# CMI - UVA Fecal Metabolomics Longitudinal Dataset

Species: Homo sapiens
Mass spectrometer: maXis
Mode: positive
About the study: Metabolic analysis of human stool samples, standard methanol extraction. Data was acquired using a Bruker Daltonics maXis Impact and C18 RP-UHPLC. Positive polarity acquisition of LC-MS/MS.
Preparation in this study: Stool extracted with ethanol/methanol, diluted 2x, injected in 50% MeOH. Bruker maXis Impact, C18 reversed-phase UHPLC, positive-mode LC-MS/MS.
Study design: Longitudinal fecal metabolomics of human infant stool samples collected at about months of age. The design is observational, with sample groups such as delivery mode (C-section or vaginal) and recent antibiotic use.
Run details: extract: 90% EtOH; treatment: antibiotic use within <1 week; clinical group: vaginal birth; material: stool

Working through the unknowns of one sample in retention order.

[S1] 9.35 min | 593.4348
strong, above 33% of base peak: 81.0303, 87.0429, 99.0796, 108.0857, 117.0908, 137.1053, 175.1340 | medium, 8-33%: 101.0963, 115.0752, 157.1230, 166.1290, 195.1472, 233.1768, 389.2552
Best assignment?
Fragments with one fitting formula: 101.0963 C6H13O+, 87.0429 C4H7O2+. No confident formula. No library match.

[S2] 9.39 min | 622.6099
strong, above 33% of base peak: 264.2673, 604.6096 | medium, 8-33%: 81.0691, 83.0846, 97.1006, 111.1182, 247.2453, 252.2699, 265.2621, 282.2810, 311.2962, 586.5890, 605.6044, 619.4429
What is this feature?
Best ion formula, uncertain: C40H80NO3+. A better scan would help confirm this.

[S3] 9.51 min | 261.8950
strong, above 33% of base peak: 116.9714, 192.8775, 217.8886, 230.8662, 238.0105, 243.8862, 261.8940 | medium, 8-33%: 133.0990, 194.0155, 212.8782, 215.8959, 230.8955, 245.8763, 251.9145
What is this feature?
Best ion formula, uncertain: C4H2BrNNaO6+. A better scan would help confirm this.

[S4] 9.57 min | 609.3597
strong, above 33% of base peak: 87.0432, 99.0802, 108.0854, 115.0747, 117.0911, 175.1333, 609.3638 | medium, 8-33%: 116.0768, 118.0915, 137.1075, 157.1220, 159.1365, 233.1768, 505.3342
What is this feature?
Fragments with one fitting formula: 137.1075 C8H13N2+, 117.0911 C6H13O2+, 87.0432 C4H7O2+. No confident formula. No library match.

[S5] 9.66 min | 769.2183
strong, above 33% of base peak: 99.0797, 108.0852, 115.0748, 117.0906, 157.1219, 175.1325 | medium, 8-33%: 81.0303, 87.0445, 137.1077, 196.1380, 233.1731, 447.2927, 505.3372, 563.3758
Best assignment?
Fragments with one fitting formula: 137.1077 C8H13N2+, 87.0445 C4H7O2+. No confident formula. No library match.

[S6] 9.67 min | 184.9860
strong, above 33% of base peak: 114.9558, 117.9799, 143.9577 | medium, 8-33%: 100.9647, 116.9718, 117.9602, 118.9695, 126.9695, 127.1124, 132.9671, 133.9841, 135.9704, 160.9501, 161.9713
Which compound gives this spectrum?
Reads as inorganic or metal-containing ion. A better scan would help confirm this.

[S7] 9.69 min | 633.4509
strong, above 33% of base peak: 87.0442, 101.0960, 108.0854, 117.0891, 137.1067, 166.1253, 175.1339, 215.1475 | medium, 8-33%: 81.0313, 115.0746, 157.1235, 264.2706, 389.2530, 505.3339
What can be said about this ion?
Fragments with one fitting formula: 137.1067 C8H13N2+, 87.0442 C4H7O2+. No confident formula. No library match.

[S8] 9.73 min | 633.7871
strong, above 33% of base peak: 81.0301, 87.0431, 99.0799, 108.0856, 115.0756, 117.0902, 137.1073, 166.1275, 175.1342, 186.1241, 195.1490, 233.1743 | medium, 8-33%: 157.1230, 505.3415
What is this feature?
Fragments with one fitting formula: 137.1073 C8H13N2+, 115.0756 C6H11O2+, 87.0431 C4H7O2+. No confident formula. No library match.

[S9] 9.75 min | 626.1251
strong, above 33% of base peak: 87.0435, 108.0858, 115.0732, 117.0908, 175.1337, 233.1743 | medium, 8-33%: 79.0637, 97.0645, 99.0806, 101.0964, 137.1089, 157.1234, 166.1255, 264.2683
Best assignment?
Fragments with one fitting formula: 101.0964 C6H13O+, 99.0806 C6H11O+, 87.0435 C4H7O2+. No confident formula. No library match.

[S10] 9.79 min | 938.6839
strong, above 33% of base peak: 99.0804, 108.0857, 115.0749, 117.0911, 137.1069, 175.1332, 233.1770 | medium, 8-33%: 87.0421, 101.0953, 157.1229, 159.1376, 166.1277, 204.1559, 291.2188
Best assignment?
Fragments with one fitting formula: 157.1229 C9H17O2+, 137.1069 C8H13N2+, 117.0911 C6H13O2+. No confident formula. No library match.

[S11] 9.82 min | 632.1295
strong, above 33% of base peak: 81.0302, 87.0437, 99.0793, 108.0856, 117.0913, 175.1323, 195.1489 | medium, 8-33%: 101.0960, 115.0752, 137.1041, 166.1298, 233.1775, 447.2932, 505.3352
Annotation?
Fragments with one fitting formula: 117.0913 C6H13O2+, 87.0437 C4H7O2+. No confident formula. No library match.

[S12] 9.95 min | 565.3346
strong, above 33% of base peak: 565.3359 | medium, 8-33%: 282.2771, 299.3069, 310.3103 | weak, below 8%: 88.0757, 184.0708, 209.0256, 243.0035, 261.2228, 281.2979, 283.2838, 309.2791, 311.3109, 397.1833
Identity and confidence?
Fragments with one fitting formula: 88.0757 C4H10NO+. No confident formula. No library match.

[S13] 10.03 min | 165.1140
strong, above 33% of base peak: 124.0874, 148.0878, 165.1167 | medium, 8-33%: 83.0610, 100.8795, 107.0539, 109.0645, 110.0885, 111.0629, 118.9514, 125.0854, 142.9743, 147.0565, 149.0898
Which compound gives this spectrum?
Precursor loses NH3 to 148.0878. Fragments with one fitting formula: 83.0610 C4H7N2+. No confident formula. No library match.
